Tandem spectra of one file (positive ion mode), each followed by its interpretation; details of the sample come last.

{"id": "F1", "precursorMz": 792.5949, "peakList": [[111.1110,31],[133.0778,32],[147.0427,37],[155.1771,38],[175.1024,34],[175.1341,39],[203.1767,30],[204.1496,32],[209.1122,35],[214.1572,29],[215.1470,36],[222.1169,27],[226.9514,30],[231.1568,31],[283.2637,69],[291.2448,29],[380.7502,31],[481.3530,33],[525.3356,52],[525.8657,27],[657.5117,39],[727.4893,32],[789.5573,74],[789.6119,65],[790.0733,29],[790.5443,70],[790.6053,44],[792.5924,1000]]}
Composition C44H83NNaO9+; not identified further. This ion alone may not settle the call. Elutes at 11.8 min.

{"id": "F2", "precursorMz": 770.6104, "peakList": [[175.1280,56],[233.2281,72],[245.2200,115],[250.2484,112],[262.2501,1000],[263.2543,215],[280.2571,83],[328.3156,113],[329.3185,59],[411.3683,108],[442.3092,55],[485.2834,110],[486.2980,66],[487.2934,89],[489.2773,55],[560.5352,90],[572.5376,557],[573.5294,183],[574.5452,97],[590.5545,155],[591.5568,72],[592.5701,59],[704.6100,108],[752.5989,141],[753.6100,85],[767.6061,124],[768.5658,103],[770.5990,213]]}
Composition C44H84NO9+; not identified further. A better scan would help confirm this. Elutes at 11.8 min.

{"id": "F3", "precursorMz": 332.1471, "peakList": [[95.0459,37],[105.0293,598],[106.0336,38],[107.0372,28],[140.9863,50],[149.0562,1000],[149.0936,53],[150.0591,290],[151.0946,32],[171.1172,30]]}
Composition C18H22NO5+; not identified further. A better scan would help confirm this. Much of the strong signal is not assigned to this ion. Elutes at 11.8 min.

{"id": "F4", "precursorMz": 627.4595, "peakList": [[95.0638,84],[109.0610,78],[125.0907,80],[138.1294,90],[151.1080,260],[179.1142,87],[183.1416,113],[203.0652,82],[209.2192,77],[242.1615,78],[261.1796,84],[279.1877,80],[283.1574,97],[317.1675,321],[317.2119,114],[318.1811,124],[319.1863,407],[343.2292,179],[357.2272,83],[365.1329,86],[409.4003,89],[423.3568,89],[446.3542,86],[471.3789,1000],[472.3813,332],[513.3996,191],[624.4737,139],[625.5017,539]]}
Ion formula probably C37H64NaO6+. This ion alone may not settle the call. Confidence 0.54. Elutes at 11.9 min.
Annotated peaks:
- m/z 471.3789 C29H52NaO3+
- m/z 423.3568 C28H48NaO+
- m/z 357.2272 C19H33O6+
- m/z 319.1863 C17H28NaO4+
- m/z 318.1811 C19H26O4+•
- m/z 317.2119 C20H29O3+
- m/z 151.1080 C8H16NaO+

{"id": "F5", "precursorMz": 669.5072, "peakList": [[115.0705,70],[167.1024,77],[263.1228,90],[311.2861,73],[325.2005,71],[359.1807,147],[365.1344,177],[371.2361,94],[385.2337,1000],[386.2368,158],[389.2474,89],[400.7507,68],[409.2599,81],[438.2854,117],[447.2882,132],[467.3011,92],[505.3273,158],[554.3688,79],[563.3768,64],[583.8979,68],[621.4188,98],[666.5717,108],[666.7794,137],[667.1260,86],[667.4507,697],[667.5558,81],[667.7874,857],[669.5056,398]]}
Ion formula probably C42H69O6+. A better scan would help confirm this. Much of the strong signal is not assigned to this ion. Elutes at 11.9 min.

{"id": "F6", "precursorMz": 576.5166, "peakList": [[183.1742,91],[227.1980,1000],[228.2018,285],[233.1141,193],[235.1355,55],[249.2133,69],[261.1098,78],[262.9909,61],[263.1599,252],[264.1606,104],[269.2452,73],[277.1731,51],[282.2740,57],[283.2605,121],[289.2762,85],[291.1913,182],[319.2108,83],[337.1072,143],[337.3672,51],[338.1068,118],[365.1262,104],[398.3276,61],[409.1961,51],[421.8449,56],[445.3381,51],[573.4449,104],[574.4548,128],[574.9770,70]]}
Composition C33H70NO6+; not identified further. A better scan would help confirm this. Much of the strong signal is not assigned to this ion. Elutes at 11.9 min.

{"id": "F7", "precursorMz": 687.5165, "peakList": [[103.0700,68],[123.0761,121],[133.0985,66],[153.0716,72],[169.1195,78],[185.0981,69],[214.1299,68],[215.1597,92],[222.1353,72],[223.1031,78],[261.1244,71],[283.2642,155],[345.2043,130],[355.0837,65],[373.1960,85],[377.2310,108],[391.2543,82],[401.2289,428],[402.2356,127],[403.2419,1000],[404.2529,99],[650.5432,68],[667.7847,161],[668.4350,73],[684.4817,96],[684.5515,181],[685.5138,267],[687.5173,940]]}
No confident match or formula. Elutes at 11.9 min.

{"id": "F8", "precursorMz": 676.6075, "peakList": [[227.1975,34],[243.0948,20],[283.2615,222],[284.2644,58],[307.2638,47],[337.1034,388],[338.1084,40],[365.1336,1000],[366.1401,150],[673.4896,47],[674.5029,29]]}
Ion formula probably C39H82NO7+. Elutes at 12.0 min.

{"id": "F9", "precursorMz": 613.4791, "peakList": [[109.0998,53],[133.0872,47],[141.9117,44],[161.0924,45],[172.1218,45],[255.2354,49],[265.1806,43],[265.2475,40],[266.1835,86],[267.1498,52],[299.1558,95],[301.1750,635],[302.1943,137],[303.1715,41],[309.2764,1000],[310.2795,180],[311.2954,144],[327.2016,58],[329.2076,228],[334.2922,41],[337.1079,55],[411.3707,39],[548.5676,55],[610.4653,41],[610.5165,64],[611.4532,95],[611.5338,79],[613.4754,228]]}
Ion formula probably C39H65O5+. A better scan would help confirm this. Elutes at 12.0 min.

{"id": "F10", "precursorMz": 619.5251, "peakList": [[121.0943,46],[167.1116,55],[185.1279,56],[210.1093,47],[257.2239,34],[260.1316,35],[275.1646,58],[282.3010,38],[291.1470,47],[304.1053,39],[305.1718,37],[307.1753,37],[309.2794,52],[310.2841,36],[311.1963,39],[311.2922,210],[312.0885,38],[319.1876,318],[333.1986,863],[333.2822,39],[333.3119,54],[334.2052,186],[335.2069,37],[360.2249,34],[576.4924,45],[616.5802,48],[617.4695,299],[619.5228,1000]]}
Ion formula probably C37H72NaO5+. This ion alone may not settle the call. Elutes at 12.1 min.

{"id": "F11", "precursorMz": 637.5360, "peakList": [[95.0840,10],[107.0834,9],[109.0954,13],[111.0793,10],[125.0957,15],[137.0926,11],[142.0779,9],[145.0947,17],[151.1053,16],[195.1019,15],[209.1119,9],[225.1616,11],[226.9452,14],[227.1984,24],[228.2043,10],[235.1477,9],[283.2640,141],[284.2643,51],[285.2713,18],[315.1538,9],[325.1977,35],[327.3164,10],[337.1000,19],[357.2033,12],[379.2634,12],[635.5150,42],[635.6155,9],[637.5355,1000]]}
Ion formula probably C39H73O6+. A better scan would help confirm this. Elutes at 12.1 min.

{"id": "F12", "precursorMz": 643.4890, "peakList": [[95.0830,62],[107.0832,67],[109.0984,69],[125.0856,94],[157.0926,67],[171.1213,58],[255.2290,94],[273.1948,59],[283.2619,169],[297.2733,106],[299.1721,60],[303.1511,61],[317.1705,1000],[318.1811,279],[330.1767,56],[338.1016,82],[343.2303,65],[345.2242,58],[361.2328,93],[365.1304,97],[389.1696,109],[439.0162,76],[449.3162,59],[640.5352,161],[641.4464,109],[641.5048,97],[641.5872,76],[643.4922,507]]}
Ion formula probably C38H68NaO6+. Confidence 0.60. Elutes at 12.2 min.
Annotated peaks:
- m/z 643.4922 C38H68NaO6+ (precursor)
- m/z 361.2328 C20H34NaO4+
- m/z 345.2242 C16H34NaO6+
- m/z 318.1811 C19H26O4+•
- m/z 317.1705 C17H26NaO4+
- m/z 283.2619 C18H35O2+

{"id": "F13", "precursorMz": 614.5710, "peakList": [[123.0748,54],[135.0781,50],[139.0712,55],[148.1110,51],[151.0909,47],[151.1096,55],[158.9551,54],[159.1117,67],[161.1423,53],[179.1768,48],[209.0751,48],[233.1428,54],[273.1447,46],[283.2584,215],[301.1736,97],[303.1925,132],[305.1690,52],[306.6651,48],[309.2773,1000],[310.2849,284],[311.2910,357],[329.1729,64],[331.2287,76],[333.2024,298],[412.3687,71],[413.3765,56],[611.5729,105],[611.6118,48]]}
Ion formula probably C37H76NO5+. Confidence 0.58. Elutes at 12.2 min.
Annotated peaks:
- m/z 309.2773 C20H37O2+
- m/z 148.1110 C10H14N+

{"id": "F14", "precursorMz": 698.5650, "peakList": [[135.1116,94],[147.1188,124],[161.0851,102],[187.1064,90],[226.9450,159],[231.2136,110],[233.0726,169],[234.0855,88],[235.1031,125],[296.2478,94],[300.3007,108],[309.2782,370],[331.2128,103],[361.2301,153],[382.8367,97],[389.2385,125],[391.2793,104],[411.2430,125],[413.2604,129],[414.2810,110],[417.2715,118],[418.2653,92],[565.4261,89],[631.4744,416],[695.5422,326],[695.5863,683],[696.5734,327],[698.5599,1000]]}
By mass alone: 135.1116 C5H15N2O2+. Elutes at 12.3 min.

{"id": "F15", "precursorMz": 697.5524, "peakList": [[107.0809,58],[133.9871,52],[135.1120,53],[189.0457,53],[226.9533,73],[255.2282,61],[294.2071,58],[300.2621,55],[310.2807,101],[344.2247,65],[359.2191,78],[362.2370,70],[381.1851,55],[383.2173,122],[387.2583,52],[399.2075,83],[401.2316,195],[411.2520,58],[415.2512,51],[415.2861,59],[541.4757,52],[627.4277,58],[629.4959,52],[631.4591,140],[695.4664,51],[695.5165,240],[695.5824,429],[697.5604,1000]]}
By mass alone: 135.1120 C5H15N2O2+, 107.0809 C3H11N2O2+. Elutes at 12.3 min.

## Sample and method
Organism: Homo sapiens
Instrument: maXis
Study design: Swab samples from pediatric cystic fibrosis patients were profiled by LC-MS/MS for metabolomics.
Clinical group: pediatric cystic fibrosis
Method: maXis LC-MS/MS
Title: Pediatric CF samples
